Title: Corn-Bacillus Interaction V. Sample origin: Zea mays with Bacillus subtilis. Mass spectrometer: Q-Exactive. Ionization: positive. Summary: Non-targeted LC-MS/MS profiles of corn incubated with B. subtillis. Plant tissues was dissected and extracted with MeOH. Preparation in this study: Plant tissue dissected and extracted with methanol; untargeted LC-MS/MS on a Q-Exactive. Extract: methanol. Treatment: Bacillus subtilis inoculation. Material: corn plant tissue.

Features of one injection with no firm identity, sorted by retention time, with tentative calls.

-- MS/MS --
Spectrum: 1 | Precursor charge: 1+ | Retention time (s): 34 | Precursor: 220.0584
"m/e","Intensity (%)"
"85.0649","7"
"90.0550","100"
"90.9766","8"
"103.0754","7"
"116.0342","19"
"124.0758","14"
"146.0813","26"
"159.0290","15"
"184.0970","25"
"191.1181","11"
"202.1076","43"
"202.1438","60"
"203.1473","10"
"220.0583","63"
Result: Small ions: 159.0290 C6H7O5+, 124.0758 C7H10NO+, 116.0342 C4H6NO3+, 90.0550 C3H8NO2+, 85.0649 C5H9O+.

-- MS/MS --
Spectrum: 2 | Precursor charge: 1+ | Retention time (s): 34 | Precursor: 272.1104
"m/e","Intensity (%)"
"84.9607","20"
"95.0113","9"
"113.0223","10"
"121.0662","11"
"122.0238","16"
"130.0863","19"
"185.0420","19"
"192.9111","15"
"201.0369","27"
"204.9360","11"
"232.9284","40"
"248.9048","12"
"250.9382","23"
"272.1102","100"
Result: Tentative composition C10H19NNaO6+. This ion alone may not settle the call.

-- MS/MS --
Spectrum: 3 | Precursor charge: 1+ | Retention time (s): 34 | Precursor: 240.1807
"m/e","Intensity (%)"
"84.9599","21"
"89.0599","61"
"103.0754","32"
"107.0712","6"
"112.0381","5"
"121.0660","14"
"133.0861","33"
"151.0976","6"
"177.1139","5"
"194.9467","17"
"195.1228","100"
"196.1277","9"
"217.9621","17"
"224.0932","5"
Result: Tentative composition C10H26NO5+.
Fragment ions: 89.0599 = C4H9O2+ loss of C6H17NO3 | 103.0754 = C5H11O2+ loss of C5H15NO3 | 107.0712 = C4H11O3+ loss of C6H15NO2 | 195.1228 = C8H19O5+ loss of C2H7N

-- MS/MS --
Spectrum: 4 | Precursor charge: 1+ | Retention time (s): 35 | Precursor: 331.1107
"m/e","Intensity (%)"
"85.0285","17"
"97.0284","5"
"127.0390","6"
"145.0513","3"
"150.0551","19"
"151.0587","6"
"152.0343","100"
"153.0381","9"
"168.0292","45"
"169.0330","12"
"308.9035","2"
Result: Small ions: 127.0390 C6H7O3+, 97.0284 C5H5O2+, 85.0285 C4H5O2+.

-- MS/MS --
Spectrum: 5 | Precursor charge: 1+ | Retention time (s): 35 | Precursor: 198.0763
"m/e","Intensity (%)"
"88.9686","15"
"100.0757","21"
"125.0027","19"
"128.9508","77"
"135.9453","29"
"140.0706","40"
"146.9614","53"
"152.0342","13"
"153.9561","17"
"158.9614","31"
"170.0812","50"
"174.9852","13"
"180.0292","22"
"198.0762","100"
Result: Tentative composition C9H12NO4+. This ion alone may not settle the call. Much of the strong signal is not assigned to this ion.

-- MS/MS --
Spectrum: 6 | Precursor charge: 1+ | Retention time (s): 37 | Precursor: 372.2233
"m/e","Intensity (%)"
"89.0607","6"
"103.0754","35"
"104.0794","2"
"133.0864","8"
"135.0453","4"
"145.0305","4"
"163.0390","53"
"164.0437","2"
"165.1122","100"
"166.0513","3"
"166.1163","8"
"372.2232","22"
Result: Small ions: 165.1122 C7H17O4+, 133.0864 C6H13O3+, 103.0754 C5H11O2+.

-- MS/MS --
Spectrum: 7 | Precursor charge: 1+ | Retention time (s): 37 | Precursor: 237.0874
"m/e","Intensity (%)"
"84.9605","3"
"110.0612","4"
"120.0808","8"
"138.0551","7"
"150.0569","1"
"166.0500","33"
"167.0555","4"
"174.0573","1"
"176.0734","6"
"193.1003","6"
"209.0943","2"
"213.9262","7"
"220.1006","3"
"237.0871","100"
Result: Likely calcium adduct ion: CaC5H17N4O4+.

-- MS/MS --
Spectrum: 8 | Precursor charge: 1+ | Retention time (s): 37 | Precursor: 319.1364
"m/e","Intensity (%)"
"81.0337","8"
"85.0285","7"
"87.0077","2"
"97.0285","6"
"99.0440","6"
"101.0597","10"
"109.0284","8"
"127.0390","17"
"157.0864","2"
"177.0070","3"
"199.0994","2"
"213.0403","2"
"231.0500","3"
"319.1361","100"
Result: C12H24NaO8+; most likely C12H24O8 as [M+Na]+. No structure assigned. This scan alone may not settle the call.
Fragment ions: 81.0337 = C5H5O+ | 85.0285 = C4H5O2+ | 87.0077 = C3H3O3+ | 97.0285 = C5H5O2+ | 99.0440 = C5H7O2+ | 101.0597 = C5H9O2+ | 109.0284 = C6H5O2+ | 127.0390 = C6H7O3+ loss of C6H17NaO5 | 157.0864 = C8H13O3+ loss of C4H11NaO5 | 319.1361 = C12H24NaO8+ precursor

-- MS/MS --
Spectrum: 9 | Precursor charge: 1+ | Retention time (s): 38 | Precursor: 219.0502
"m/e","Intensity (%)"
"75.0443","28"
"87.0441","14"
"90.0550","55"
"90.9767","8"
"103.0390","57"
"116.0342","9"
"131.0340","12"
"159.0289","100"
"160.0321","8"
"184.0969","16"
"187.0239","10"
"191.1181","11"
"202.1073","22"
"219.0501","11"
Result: C8H11O7+; most likely C8H10O7 as [M+H]+. No structure assigned. This scan alone may not settle the call.
Fragment ions: 75.0443 = C3H7O2+ loss of C5H4O5 | 87.0441 = C4H7O2+ loss of C4H4O5 | 103.0390 = C4H7O3+ loss of C4H4O4 | 131.0340 = C5H7O4+ loss of C3H4O3 | 159.0289 = C6H7O5+ loss of C2H4O2 | 187.0239 = C7H7O6+ loss of CH4O | 219.0501 = C8H11O7+ precursor

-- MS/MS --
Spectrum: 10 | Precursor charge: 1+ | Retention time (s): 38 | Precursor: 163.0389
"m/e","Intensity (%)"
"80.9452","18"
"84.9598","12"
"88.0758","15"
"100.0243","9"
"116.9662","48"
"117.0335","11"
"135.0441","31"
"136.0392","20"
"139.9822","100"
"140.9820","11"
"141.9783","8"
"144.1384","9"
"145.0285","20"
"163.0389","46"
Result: Tentative composition C9H7O3+. Much of the strong signal is not assigned to this ion.

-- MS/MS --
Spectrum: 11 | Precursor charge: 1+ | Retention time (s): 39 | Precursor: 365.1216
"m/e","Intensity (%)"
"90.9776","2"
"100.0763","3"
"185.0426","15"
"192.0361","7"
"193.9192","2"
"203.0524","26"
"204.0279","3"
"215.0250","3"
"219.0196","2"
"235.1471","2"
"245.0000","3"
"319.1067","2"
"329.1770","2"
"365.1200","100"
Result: Tentative composition C16H22NaO8+. This scan alone may not settle the call.
Fragment ions: 185.0426 = C6H10NaO5+ loss of C10H12O3 | 203.0524 = C6H12NaO6+ loss of C10H10O2 | 365.1200 = C16H22NaO8+ precursor

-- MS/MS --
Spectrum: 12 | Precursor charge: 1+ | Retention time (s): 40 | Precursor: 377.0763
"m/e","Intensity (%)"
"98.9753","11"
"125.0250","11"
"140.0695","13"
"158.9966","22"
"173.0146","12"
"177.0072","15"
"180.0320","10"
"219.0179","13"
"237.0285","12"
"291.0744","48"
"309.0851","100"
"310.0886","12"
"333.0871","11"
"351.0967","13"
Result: Formula candidates: C12H17N4O8S+ (87% of fragment height). Losses from the precursor: CO2 to 333.0871.

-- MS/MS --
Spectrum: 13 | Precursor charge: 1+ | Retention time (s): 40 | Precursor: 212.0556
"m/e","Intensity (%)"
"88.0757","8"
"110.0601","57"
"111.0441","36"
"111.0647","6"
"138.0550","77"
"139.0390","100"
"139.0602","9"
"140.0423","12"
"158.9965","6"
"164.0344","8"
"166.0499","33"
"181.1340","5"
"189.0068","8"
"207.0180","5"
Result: [M+H]+ of C9H9NO5, probably DIMBOA, COc1ccc2c(c1)OC(O)C(=O)N2O.
Candidates for C9H9NO5 [M+H]+, with the chance of each: 0.72 DIMBOA, COc1ccc2c(c1)OC(O)C(=O)N2O | 0.03 2,5-dihydroxy-7-methoxy-4H-1,4-benzoxazin-3-one, COc1cc(O)c2c(c1)OC(O)C(=O)N2 | 0.25 something else
Fragment ions: 110.0601 = C6H8NO+ loss of C3H2O4 | 111.0441 = C6H7O2+ loss of C3H3NO3 | 138.0550 = C7H8NO2+ loss of C2H2O3 | 139.0390 = C7H7O3+ loss of C2H3NO2 | 164.0344 = C8H6NO3+ loss of CH4O2 | 166.0499 = C8H8NO3+ loss of CH2O2

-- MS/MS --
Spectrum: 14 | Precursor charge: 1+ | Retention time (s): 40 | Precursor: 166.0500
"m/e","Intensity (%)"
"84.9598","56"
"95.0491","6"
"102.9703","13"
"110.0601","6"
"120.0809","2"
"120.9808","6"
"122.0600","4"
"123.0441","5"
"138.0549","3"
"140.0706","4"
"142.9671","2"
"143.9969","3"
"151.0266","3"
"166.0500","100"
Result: Tentative composition C8H8NO3+. Possibly formed in the source.

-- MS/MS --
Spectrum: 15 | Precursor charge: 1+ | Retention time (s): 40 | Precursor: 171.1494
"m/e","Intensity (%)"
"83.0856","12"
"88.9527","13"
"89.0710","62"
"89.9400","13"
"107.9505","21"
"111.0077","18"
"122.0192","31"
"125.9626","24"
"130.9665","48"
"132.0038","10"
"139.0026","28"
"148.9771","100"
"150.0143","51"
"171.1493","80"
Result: Tentative composition C9H19N2O+. This spectrum alone may not be enough to confirm it. Much of the strong signal is not assigned to this ion.

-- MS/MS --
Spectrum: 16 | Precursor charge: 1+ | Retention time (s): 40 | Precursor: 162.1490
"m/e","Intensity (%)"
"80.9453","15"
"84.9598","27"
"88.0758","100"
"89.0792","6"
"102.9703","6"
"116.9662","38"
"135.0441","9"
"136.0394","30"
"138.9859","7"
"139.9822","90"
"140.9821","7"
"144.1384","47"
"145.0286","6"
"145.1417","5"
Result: C8H20NO2+; most likely C8H19NO2 as [M+H]+. No structure assigned. Much of the strong signal is not assigned to this ion.

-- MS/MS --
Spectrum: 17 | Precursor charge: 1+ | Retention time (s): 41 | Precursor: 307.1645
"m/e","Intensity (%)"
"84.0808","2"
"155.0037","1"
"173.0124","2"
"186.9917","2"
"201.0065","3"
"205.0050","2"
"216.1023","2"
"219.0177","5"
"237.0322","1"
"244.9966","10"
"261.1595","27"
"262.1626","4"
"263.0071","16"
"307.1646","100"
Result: Likely calcium adduct ion: CaC10H27N4O4+.

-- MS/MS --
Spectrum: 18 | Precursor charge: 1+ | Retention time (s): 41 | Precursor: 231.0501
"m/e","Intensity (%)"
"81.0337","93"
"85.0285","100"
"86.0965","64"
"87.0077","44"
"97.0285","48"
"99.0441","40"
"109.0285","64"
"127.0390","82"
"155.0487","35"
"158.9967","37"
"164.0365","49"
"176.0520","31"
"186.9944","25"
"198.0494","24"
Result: Small ions: 127.0390 C6H7O3+, 109.0285 C6H5O2+, 99.0441 C5H7O2+, 97.0285 C5H5O2+, 87.0077 C3H3O3+, 85.0285 C4H5O2+, 81.0337 C5H5O+.

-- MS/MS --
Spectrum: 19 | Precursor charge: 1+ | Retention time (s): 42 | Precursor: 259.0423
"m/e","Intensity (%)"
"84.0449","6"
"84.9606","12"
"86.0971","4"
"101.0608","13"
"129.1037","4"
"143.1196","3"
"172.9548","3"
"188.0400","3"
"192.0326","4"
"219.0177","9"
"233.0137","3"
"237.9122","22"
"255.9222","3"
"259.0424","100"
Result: No annotation.

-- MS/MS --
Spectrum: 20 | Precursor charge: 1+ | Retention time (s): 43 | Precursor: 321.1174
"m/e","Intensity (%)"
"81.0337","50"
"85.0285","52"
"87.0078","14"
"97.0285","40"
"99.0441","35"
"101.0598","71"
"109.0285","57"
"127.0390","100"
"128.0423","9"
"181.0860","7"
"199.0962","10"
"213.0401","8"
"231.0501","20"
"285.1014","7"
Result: C13H21O9+; most likely C13H20O9 as [M+H]+. No structure assigned.
Fragment ions: 81.0337 = C5H5O+ | 85.0285 = C4H5O2+ | 87.0078 = C3H3O3+ | 97.0285 = C5H5O2+ | 99.0441 = C5H7O2+ | 101.0598 = C5H9O2+ | 109.0285 = C6H5O2+ | 127.0390 = C6H7O3+ loss of C7H14O6 | 181.0860 = C10H13O3+ loss of C3H8O6 | 199.0962 = C10H15O4+ loss of C3H6O5 | 231.0501 = C9H11O7+ loss of C4H10O2

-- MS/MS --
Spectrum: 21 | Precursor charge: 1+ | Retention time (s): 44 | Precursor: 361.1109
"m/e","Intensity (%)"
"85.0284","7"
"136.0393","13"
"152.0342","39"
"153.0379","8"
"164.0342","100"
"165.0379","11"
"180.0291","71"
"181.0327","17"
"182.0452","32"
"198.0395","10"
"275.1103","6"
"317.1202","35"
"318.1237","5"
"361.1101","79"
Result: Tentative composition C13H22NaO10+. This scan alone may not settle the call. Much of the strong signal is not assigned to this ion.

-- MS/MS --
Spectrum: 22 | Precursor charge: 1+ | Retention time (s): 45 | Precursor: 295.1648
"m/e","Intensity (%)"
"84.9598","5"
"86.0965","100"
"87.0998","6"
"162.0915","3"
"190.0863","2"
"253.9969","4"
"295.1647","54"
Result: [M+H]+ of C15H22N2O4; a weak lead is Ile-Tyr, CCC(C)C(N)C(=O)NC(Cc1ccc(O)cc1)C(=O)O or something close to it. Class: Carboxylic acids and derivatives.
Candidates for C15H22N2O4 [M+H]+, with the chance of each: 0.15 H-Leu-Tyr-OH, CC(C)CC(N)C(=O)NC(Cc1ccc(O)cc1)C(=O)O | 0.05 Ile-Tyr, CCC(C)C(N)C(=O)NC(Cc1ccc(O)cc1)C(=O)O | 0.80 something else
Fragment ions: 86.0965 = C5H12N+ | 295.1647 = C15H23N2O4+ precursor

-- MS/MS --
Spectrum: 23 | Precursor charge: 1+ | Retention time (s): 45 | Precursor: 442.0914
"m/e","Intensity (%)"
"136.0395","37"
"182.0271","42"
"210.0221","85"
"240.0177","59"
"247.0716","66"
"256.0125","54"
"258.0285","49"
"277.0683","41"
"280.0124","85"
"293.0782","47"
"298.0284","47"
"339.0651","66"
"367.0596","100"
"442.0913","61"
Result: Formula candidates: C17H20N3O9S+ (91% of fragment height). The first would be C17H19N3O9S as [M+H]+. If C17H20N3O9S+: assigned ions: 367.0596 C15H15N2O7S+, 339.0651 C14H15N2O6S+, 298.0284 C14H8N3O3S+, 280.0124 C8H10NO8S+, 258.0285 C6H12NO8S+, 256.0125 C6H10NO8S+, 247.0716 C12H11N2O4+, 240.0177 C6H10NO7S+, 210.0221 C9H8NO3S+, 182.0271 C8H8NO2S+, 136.0395 C7H6NO2+. Losses from the precursor: C2H5NO2 to 367.0596.

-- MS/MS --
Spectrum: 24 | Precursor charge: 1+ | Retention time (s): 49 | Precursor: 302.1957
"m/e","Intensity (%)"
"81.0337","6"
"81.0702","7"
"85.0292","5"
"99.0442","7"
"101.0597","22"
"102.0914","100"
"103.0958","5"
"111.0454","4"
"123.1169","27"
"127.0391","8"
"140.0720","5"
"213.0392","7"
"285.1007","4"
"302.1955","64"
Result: Tentatively CC1(C)CC(OC(=O)CCC(=O)O)CC(C)(C)N1CCO (C15H27NO5, [M+H]+).
Candidates for C15H27NO5 [M+H]+, with the chance of each: 0.62 CC1(C)CC(OC(=O)CCC(=O)O)CC(C)(C)N1CCO | 0.05 CC1(C)CC(O)CC(C)(C)N1CCOC(=O)CCC(=O)O | 0.04 CCON1C(C)(C)CC(OC(=O)CCC(=O)O)CC1(C)C | 0.03 CC(O)N1C(C)(C)CC(OC(=O)CCC(=O)O)CC1(C)C | 0.26 something else
Fragment ions: 81.0337 = C5H5O+ | 81.0702 = C6H9+ | 85.0292 = C4H5O2+ | 99.0442 = C5H7O2+ | 101.0597 = C5H9O2+ | 102.0914 = C5H12NO+ | 123.1169 = C9H15+ loss of C6H13NO5 | 127.0391 = C6H7O3+ loss of C9H21NO2 | 302.1955 = C15H28NO5+ precursor

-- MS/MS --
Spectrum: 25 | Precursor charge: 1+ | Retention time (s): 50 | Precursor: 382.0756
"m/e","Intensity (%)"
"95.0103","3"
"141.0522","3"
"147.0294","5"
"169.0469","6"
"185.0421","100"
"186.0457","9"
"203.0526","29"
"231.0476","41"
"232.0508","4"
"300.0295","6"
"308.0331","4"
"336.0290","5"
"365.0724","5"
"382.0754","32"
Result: C14H17NNaO10+; most likely C14H17NO10 as [M+Na]+. No structure assigned. This ion alone may not settle the call.
Fragment ions: 147.0294 = C5H7O5+ | 169.0469 = C6H10NaO4+ | 185.0421 = C6H10NaO5+ loss of C8H7NO5 | 203.0526 = C6H12NaO6+ loss of C8H5NO4 | 231.0476 = C7H12NaO7+ loss of C7H5NO3 | 382.0754 = C14H17NNaO10+ precursor

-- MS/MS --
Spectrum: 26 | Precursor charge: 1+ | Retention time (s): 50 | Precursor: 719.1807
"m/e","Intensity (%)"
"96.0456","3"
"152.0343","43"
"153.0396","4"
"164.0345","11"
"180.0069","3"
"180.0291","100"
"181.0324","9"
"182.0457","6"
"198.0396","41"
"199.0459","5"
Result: Tentative composition C28H35N2O20+.
Candidates for C14H17NO10 [2M+H]+, with the chance of each: 0.30 TRIBOA-glucoside, O=C1C(OC2OC(CO)C(O)C(O)C2O)Oc2cc(O)ccc2N1O | 0.70 something else
Fragment ions: 152.0343 = C7H6NO3+ | 164.0345 = C8H6NO3+ | 180.0291 = C8H6NO4+ | 182.0457 = C8H8NO4+ | 198.0396 = C8H8NO5+

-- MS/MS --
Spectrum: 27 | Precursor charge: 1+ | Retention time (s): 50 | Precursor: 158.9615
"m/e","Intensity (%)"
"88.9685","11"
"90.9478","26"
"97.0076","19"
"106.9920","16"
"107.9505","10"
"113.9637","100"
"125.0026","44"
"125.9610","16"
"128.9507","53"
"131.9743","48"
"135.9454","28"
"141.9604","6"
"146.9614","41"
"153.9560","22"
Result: Likely inorganic or metal-containing ion.

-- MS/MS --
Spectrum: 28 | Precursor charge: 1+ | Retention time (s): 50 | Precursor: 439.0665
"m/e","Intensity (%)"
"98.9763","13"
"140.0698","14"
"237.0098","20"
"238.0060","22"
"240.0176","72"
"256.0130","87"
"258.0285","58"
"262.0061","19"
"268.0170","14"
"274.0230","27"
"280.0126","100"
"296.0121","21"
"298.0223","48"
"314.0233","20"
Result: Likely iron adduct ion: FeC16H24O9Na+.

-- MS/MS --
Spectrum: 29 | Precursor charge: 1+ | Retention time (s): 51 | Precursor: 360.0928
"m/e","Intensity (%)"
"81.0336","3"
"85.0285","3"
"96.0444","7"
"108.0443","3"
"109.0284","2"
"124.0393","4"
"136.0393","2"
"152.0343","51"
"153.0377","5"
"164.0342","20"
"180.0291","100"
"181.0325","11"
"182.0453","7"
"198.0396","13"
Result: [M+H]+ of C14H17NO10; a weak lead is TRIBOA-glucoside, O=C1C(OC2OC(CO)C(O)C(O)C2O)Oc2cc(O)ccc2N1O or something close to it.
Candidates for C14H17NO10 [M+H]+, with the chance of each: 0.54 TRIBOA-glucoside, O=C1C(OC2OC(CO)C(O)C(O)C2O)Oc2cc(O)ccc2N1O | 0.46 something else
Fragment ions: 96.0444 = C5H6NO+ | 152.0343 = C7H6NO3+ | 164.0342 = C8H6NO3+ loss of C6H12O7 | 180.0291 = C8H6NO4+ loss of C6H12O6 | 182.0453 = C8H8NO4+ loss of C6H10O6 | 198.0396 = C8H8NO5+ loss of C6H10O5
